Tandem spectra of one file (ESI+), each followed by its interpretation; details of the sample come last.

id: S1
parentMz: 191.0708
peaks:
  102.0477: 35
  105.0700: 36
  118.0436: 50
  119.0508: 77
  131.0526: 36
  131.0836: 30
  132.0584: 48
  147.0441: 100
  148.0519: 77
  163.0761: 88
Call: Losses from the precursor: CO to 163.0761, C3H2O3 to 105.0700. Fragments with one fitting formula: 105.0700 C8H9+. No confident formula. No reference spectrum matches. Retention time: 3.2 min. Collision energy 15.

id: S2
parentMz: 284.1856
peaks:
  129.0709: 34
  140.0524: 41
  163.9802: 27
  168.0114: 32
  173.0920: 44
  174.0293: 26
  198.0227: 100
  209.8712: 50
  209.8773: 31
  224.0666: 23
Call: Tentative composition C15H26NO4+. A better scan would help confirm this. Some main peaks are unassigned, so the spectrum may be mixed. Retention time: 3.3 min. Collision energy 15.

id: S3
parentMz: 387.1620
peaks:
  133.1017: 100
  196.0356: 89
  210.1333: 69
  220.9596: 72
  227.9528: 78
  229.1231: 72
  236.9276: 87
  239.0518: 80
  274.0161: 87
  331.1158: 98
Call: Ion formula C16H28NaO9+; adduct and structure open. A better scan would help confirm this. Some main peaks are unassigned, so the spectrum may be mixed. Retention time: 3.3 min. Collision energy 15.

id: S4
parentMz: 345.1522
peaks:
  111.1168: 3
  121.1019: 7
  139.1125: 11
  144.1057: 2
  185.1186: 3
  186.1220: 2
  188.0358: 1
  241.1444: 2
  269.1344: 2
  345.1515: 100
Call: Fragments with one fitting formula: 121.1019 C9H13+, 111.1168 C8H15+. No confident formula. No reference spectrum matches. Retention time: 3.3 min. Collision energy 15.

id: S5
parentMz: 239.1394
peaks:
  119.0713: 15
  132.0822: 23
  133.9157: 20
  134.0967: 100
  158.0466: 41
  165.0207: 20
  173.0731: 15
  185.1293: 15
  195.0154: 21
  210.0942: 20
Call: Ion formula C12H19N2O3+; adduct and structure open. A better scan would help confirm this. Retention time: 3.4 min. Collision energy 15.

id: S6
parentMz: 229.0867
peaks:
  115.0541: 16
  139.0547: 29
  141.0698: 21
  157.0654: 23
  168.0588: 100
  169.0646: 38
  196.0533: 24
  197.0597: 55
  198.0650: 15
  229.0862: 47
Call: Losses from the precursor: CH4O to 197.0597. Ion formula C14H13O3+; adduct and structure open. Retention time: 3.4 min. Collision energy 15.

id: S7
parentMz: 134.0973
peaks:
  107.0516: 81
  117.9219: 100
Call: Ion formula C9H12N+; adduct and structure open. A better scan would help confirm this. Some main peaks are unassigned, so the spectrum may be mixed. Retention time: 3.4 min. Collision energy 15.

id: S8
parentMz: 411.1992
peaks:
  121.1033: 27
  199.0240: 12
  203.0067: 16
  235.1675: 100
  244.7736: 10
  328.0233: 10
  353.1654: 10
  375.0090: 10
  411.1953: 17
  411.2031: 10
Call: Losses from the precursor: C6H8O6 to 235.1675. No confident formula. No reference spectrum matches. Retention time: 3.4 min. Collision energy 15.

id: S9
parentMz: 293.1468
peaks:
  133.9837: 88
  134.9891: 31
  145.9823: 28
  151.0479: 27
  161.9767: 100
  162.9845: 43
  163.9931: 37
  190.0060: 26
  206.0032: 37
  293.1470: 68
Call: No confident formula. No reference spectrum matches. Retention time: 3.5 min. Collision energy 15.

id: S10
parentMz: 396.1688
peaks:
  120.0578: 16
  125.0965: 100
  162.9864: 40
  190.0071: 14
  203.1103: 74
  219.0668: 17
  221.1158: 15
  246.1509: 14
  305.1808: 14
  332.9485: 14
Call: Tentative composition C16H30NO8S+. A better scan would help confirm this. Retention time: 3.5 min. Collision energy 15.

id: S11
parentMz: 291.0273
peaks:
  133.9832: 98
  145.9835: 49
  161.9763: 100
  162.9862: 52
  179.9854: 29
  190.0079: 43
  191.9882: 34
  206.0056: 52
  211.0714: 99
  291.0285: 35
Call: Losses from the precursor: SO3 to 211.0714. No confident formula. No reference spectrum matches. Retention time: 3.5 min. Collision energy 15.

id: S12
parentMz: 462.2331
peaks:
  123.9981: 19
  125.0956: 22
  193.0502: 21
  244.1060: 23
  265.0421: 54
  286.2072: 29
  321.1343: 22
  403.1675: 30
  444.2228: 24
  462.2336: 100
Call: Losses from the precursor: H2O to 444.2228. No confident formula. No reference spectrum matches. Retention time: 3.5 min. Collision energy 15.

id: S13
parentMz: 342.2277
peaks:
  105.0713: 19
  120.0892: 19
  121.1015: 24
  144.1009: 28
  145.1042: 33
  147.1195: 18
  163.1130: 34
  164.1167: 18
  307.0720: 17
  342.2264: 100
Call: Tentative composition C18H32NO5+. A better scan would help confirm this. Some main peaks are unassigned, so the spectrum may be mixed. Retention time: 3.5 min. Collision energy 15.

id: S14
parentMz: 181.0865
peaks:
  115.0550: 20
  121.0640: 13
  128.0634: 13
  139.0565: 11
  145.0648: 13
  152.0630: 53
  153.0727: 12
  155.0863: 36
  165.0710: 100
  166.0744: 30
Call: Losses from the precursor: 2 H2O to 145.0648. Tentative composition C10H13O3+. A better scan would help confirm this. Some main peaks are unassigned, so the spectrum may be mixed. Retention time: 3.6 min. Collision energy 15.

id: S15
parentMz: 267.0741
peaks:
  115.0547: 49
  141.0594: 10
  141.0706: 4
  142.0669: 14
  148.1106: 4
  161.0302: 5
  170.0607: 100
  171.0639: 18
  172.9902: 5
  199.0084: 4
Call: Fragments with one fitting formula: 115.0547 C9H7+. Formula candidates: C8H16N2O6P+, score 0.12. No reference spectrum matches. Retention time: 3.6 min. Collision energy 15.

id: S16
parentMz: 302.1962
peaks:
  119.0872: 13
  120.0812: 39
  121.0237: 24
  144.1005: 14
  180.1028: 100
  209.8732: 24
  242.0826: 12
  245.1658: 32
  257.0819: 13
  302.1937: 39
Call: Tentative composition C15H28NO5+. Another ion of the same compound would help confirm this. Some main peaks are unassigned, so the spectrum may be mixed. Retention time: 3.6 min. Collision energy 15.

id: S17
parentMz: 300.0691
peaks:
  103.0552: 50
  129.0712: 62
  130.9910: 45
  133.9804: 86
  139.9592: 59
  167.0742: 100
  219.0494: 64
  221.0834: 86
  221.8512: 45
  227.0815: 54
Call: Tentative composition C16H14NO3S+. Retention time: 3.6 min. Collision energy 15.

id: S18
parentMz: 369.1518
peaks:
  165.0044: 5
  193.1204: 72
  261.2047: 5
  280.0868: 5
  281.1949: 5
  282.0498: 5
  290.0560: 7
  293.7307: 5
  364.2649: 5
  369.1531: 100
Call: Losses from the precursor: C6H8O6 to 193.1204. Peaks explained: 193.1204 C10H18NaO2+, 165.0044 C4H5O7+. Tentative composition C16H26NaO8+. Retention time: 3.6 min. Collision energy 15.

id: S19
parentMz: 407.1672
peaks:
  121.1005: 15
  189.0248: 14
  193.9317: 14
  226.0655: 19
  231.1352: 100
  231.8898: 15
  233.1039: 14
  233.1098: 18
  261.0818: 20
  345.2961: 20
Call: Losses from the precursor: C6H8O6 to 231.1352. No confident formula. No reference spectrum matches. Retention time: 3.7 min. Collision energy 15.

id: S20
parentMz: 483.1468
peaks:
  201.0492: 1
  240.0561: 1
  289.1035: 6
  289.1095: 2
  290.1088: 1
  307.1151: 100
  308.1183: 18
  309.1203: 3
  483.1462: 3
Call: Losses from the precursor: C6H8O6 to 307.1151. Main product ions: 307.1151 C14H20NaO6+, 289.1035 C14H18NaO5+. Tentative composition C20H28NaO12+. Retention time: 3.7 min. Collision energy 15.

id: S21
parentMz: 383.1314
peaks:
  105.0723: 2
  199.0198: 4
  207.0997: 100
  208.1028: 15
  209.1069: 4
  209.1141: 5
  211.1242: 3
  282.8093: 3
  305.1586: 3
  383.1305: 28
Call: Losses from the precursor: C6H8O6 to 207.0997. C16H24NaO9+; most likely C16H24O9 as [M+Na]+. No structure assigned. A better scan would help confirm this. Retention time: 3.7 min. Collision energy 15.

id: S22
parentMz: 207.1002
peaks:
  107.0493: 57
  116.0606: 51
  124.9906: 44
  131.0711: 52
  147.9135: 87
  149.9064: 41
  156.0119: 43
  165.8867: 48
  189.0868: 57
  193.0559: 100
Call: Tentative composition C12H15O3+. The call may need more than this one scan. Some main peaks are unassigned, so the spectrum may be mixed. Retention time: 3.7 min. Collision energy 15.

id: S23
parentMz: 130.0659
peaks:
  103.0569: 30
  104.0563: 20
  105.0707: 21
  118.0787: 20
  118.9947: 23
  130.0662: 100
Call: Ion formula C9H8N+; adduct and structure open. A better scan would help confirm this. Retention time: 3.7 min. Collision energy 15.

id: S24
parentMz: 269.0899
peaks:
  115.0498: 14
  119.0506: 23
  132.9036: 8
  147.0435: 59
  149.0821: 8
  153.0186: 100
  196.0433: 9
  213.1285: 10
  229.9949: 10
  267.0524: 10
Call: Tentative composition C13H14N2NaO3+. Another ion of the same compound would help confirm this. Retention time: 3.8 min. Collision energy 15.

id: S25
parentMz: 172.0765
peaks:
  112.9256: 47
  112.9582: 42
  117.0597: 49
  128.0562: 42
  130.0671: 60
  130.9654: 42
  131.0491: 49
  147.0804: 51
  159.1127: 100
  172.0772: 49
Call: Losses from the precursor: C2H2O to 130.0671. Ion formula C11H10NO+; adduct and structure open. A better scan would help confirm this. Some main peaks are unassigned, so the spectrum may be mixed. Retention time: 3.8 min. Collision energy 15.

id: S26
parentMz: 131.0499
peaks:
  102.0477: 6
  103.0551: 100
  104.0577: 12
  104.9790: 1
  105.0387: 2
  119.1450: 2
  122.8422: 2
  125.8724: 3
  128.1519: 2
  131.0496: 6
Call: Losses from the precursor: CO to 103.0551. Ion formula C9H7O+; adduct and structure open. A better scan would help confirm this. Retention time: 3.8 min. Collision energy 15.
Ranked candidates for C9H8O2 [M+H-H2O]+: Cinnamic acid, O=C(O)C=Cc1ccccc1: 30%; something else: 70%

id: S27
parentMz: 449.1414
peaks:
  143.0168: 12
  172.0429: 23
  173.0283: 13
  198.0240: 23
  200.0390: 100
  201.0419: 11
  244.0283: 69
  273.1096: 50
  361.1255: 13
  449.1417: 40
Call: Losses from the precursor: C6H8O6 to 273.1096. Tentative composition C20H26NaO10+. A better scan would help confirm this. Retention time: 3.8 min. Collision energy 15.

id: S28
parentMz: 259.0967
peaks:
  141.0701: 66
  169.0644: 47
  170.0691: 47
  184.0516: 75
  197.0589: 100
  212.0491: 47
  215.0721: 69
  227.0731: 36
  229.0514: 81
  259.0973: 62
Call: Fragments: 229.0514 C13H9O4+, 215.0721 C13H11O3+, 197.0589 C13H9O2+. C15H15O4+; most likely C15H14O4 as [M+H]+. No structure assigned. Retention time: 3.8 min. Collision energy 15.

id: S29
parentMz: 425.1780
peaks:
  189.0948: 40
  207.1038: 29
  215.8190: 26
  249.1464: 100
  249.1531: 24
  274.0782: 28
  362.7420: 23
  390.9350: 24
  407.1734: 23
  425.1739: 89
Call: Losses from the precursor: C6H8O6 to 249.1464. No confident formula. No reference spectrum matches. Retention time: 3.9 min. Collision energy 15.

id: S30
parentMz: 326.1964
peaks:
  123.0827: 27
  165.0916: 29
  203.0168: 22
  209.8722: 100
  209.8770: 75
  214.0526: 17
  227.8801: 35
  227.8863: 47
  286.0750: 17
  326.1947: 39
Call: No confident formula. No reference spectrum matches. The spectrum may be mixed. Retention time: 3.9 min. Collision energy 15.

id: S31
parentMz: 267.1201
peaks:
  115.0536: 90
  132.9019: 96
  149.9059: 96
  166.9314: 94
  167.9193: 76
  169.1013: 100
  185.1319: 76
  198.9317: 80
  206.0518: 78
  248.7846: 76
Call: Tentative composition C14H19O5+. A better scan would help confirm this. Some main peaks are unassigned, so the spectrum may be mixed. Retention time: 3.9 min. Collision energy 15.

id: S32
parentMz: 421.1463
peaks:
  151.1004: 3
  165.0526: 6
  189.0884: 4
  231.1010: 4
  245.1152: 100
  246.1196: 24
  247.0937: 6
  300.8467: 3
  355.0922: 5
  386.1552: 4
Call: Losses from the precursor: C6H8O6 to 245.1152. C19H26NaO9+; most likely C19H26O9 as [M+Na]+. No structure assigned. A better scan would help confirm this. Retention time: 3.9 min. Collision energy 15.

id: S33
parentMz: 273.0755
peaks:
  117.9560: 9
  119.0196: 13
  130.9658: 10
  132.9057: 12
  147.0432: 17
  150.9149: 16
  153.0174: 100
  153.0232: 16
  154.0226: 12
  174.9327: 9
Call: Main product ions: 153.0174 C7H5O4+, 147.0432 C9H7O2+. [M+H]+ of C15H12O5; a weak lead is naringenin, O=C1CC(c2ccc(O)cc2)Oc2cc(O)cc(O)c21 or something close to it. Retention time: 3.9 min. Collision energy 15.

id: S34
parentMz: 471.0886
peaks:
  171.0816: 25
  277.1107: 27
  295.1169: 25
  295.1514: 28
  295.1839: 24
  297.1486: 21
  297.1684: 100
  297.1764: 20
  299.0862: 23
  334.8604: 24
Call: Tentative composition C21H20NaO11+. A better scan would help confirm this. Some main peaks are unassigned, so the spectrum may be mixed. Retention time: 4.0 min. Collision energy 15.

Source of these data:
MS platform: Waters SYNAPT G2-S
